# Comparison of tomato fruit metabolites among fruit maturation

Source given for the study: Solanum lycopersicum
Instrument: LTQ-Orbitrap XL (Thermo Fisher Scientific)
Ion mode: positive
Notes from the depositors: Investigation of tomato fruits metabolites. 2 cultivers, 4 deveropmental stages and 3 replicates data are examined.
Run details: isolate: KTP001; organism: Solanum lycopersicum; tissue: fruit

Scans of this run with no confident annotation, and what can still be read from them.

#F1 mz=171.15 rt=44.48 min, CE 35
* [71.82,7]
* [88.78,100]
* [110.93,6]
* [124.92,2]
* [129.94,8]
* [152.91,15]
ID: Tentative composition C9H19N2O+. The call may need more than this one scan.

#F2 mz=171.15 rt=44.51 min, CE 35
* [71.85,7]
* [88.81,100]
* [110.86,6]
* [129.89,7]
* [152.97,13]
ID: Tentative composition C9H19N2O+. The call may need more than this one scan.

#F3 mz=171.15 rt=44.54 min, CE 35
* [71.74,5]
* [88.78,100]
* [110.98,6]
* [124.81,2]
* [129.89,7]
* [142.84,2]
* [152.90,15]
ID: Tentative composition C9H19N2O+. The call may need more than this one scan.

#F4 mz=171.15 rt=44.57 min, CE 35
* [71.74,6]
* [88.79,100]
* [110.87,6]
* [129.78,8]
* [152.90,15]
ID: Tentative composition C9H19N2O+. The call may need more than this one scan.

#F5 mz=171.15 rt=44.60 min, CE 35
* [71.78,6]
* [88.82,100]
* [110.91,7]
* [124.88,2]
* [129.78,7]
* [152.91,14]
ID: Tentative composition C9H19N2O+. The call may need more than this one scan.

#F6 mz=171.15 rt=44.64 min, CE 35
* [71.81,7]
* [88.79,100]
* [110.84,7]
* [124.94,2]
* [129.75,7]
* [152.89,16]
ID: Tentative composition C9H19N2O+. The call may need more than this one scan.

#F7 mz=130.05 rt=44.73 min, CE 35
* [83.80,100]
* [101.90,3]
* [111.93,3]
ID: Tentative composition C5H8NO3+. The call may need more than this one scan.

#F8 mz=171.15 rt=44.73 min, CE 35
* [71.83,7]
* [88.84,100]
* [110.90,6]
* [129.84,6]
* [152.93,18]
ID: Tentative composition C9H19N2O+. The call may need more than this one scan.
